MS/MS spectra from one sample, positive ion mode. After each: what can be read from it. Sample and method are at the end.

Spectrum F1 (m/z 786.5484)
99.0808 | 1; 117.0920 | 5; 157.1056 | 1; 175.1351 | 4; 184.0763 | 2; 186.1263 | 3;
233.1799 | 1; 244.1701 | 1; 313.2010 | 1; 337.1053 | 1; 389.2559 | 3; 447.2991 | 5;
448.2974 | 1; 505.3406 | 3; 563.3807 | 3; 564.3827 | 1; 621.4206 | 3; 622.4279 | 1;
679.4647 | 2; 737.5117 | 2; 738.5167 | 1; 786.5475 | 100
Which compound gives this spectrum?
Tentatively the lipid PC O-36:6 (C44H78NO7P, [M+Na]+). This ion alone may not settle the call. RT = 575 s.
Assigned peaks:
- 786.5475 precursor
- 679.4647 C37H69NaO7P+
- 621.4206 C35H60NO6P+•
- 505.3406 C28H51NaO4P+
- 447.2991 C25H45NaO3P+
- 244.1701 C16H22NO+
- 186.1263 C11H17NNa+
- 184.0763 C12H10NO+
- 175.1351 C12H17N+•
- 117.0920 C6H13O2+
- 99.0808 C6H11O+

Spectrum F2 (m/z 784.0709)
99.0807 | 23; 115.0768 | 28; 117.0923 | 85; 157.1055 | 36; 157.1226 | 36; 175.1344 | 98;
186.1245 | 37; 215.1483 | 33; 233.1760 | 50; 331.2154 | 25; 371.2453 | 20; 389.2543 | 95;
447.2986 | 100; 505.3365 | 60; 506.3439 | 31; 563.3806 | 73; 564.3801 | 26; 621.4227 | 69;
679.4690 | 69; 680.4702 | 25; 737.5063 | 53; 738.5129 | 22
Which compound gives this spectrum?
Small ions: 117.0923 C6H13O2+, 115.0768 C6H11O2+. RT = 577 s

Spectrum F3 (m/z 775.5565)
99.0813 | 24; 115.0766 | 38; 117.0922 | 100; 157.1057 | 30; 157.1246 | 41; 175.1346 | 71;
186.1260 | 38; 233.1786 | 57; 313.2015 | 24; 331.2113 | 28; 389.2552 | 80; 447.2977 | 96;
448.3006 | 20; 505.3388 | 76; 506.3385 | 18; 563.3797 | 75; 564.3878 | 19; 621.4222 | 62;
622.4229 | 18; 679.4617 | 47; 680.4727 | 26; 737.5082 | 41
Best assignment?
Small ions: 117.0922 C6H13O2+, 115.0766 C6H11O2+, 99.0813 C6H11O+. RT = 576 s

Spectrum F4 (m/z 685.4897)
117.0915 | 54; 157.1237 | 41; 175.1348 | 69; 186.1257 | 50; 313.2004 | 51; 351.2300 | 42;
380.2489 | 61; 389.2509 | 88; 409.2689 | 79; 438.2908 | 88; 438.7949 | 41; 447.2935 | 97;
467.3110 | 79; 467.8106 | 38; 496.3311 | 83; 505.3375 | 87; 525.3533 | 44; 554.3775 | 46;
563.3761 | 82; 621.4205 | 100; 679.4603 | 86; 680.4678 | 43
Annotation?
Small ions: 157.1237 C9H17O2+. RT = 690 s

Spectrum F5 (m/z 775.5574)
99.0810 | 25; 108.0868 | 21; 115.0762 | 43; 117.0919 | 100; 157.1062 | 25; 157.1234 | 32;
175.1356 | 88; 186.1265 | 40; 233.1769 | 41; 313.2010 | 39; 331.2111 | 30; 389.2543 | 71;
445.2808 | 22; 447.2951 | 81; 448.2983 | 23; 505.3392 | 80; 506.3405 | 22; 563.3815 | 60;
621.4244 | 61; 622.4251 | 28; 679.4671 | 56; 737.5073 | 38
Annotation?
Small ions: 157.1234 C9H17O2+, 117.0919 C6H13O2+, 115.0762 C6H11O2+. RT = 578 s

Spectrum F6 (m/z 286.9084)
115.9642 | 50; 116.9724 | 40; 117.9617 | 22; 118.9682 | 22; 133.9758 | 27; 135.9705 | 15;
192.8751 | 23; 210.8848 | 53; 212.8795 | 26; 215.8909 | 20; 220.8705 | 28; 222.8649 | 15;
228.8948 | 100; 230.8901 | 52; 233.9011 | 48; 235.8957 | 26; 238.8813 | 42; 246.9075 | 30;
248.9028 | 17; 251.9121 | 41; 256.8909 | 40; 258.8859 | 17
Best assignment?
Reads as inorganic or metal-containing ion. RT = 679 s

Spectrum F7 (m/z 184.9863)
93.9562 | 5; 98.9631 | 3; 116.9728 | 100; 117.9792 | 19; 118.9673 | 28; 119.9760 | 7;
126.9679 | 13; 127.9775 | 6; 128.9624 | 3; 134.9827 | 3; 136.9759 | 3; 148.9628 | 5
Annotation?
Reads as inorganic or metal-containing ion. RT = 670 s

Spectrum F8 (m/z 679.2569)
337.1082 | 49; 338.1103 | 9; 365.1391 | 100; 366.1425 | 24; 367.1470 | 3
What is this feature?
Formula candidates: C40H39O10+ 0.21. RT = 591 s

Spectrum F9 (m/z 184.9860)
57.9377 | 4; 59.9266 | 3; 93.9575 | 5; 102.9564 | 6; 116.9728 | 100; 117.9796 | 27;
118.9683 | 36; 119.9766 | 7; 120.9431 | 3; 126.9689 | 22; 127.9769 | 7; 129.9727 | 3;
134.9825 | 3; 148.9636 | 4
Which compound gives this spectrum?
Reads as inorganic or metal-containing ion. RT = 684 s

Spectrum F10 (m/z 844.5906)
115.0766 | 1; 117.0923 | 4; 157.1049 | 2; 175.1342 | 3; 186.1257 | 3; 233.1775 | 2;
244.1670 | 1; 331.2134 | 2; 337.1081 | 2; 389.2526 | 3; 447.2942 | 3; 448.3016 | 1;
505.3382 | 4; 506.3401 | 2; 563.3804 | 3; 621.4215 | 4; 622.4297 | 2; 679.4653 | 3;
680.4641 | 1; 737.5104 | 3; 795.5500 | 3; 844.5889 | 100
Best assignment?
Small ions: 117.0923 C6H13O2+, 115.0766 C6H11O2+. RT = 603 s

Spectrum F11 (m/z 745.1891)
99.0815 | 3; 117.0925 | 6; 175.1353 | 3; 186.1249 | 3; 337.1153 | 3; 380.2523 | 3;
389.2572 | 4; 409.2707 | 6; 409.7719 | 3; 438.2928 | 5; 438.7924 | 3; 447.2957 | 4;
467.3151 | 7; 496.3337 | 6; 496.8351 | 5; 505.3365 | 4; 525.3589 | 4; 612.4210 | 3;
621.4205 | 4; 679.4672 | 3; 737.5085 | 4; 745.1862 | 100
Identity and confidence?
Small ions: 117.0925 C6H13O2+, 99.0815 C6H11O+. RT = 596 s

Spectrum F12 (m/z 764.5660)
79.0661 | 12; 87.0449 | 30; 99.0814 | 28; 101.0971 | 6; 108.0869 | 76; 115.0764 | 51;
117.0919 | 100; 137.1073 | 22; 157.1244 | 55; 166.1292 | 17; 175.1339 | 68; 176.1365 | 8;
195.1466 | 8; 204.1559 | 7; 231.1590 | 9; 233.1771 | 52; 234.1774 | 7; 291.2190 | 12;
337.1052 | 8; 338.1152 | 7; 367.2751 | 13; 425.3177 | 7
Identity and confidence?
Tentatively the lipid PC O-36:6 (C44H78NO7P, [M+H]+). This scan alone may not settle the call. RT = 575 s.
Assigned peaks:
- 425.3177 C25H46O3P+
- 338.1152 C16H21NO5P+
- 233.1771 C15H23NO+•
- 231.1590 C12H23O4+
- 175.1339 C9H19O3+
- 117.0919 C6H13O2+
- 115.0764 C6H11O2+
- 101.0971 C6H13O+
- 99.0814 C6H11O+
- 87.0449 C4H7O2+

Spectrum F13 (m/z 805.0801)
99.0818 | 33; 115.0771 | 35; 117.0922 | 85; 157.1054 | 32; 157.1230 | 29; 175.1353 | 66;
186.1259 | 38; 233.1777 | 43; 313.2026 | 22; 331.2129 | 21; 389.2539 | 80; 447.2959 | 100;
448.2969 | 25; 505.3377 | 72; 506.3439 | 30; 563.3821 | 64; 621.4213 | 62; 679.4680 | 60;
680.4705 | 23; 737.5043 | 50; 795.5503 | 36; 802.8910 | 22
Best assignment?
Small ions: 117.0922 C6H13O2+, 99.0818 C6H11O+. RT = 588 s

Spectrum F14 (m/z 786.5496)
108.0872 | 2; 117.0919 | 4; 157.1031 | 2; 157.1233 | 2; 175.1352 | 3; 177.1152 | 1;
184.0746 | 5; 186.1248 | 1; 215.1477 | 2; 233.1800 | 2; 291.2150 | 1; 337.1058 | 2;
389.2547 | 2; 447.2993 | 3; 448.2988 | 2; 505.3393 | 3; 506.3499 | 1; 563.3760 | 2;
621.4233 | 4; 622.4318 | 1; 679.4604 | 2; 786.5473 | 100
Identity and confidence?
Small ions: 157.1233 C9H17O2+, 117.0919 C6H13O2+. RT = 573 s

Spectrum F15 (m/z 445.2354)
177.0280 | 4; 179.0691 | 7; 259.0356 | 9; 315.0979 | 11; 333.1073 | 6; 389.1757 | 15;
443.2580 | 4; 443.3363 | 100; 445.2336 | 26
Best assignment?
Tentative composition C20H39NaO7P+. Some main peaks are unassigned, so the spectrum may be mixed. RT = 662 s

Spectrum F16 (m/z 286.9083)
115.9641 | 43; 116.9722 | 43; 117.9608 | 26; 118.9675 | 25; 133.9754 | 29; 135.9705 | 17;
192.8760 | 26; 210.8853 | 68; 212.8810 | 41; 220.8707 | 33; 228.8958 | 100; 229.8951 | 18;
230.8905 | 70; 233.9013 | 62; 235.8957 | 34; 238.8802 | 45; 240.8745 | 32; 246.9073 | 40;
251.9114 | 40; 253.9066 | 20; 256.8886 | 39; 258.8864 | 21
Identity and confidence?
Reads as inorganic or metal-containing ion. RT = 673 s

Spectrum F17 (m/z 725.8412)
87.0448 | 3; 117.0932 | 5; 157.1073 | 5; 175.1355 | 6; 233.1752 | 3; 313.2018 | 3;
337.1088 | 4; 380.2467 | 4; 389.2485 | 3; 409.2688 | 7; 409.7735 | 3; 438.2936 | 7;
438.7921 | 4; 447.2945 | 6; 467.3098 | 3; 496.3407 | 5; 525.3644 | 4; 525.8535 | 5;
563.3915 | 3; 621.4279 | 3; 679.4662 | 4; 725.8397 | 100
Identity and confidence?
Small ions: 87.0448 C4H7O2+. RT = 570 s

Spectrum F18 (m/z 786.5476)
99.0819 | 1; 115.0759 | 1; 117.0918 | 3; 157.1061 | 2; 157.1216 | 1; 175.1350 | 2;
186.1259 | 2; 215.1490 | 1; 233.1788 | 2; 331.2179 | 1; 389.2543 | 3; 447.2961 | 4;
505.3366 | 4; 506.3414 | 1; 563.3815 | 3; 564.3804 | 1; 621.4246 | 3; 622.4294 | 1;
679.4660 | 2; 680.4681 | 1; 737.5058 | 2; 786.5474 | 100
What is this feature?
Tentative composition C44H78NNaO7P+. This ion alone may not settle the call. RT = 578 s.
Assigned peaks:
- 786.5474 precursor
- 563.3815 C31H57NaO5P+
- 233.1788 C15H23NO+•
- 186.1259 C11H17NNa+
- 175.1350 C12H17N+•
- 157.1216 C9H17O2+
- 117.0918 C6H13O2+
- 115.0759 C6H11O2+
- 99.0819 C6H11O+

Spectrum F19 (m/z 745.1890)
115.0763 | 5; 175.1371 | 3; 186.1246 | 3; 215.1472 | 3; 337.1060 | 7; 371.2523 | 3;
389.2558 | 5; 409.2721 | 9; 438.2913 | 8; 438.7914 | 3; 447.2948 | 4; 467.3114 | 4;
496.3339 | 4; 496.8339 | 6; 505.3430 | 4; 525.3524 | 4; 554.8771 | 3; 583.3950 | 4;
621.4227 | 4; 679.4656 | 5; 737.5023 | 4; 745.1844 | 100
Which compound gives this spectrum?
Small ions: 115.0763 C6H11O2+. RT = 592 s

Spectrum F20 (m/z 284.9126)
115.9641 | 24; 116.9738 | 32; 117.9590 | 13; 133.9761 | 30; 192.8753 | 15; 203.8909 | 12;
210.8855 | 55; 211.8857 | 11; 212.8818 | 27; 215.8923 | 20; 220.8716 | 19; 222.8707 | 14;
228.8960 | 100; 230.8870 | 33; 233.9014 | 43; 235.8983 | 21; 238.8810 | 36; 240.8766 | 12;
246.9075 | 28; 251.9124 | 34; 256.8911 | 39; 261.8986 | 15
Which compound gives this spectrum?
Reads as inorganic or metal-containing ion. RT = 607 s

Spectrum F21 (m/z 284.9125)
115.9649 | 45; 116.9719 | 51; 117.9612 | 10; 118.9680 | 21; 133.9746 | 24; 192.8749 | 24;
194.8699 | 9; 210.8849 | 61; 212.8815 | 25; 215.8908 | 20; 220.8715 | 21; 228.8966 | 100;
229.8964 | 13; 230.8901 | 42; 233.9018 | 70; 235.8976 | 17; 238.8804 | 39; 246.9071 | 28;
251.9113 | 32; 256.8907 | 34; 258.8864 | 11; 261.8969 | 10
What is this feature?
Reads as inorganic or metal-containing ion. RT = 661 s

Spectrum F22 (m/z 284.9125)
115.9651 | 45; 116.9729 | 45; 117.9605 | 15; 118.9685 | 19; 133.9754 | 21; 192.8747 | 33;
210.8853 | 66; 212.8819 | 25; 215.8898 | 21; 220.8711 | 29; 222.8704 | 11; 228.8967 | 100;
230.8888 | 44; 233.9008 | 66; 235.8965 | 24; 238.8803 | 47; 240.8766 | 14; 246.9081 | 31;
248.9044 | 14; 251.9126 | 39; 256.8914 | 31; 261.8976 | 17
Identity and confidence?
Reads as inorganic or metal-containing ion. RT = 629 s

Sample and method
Sample origin: Homo sapiens
Instrument: maXis
Preparation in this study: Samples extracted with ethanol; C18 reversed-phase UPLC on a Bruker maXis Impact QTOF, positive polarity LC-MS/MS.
Clinical group: healthy late preterm infant
Material: oral cavity swab
Method: C18 RP-UPLC maXis Impact positive mode
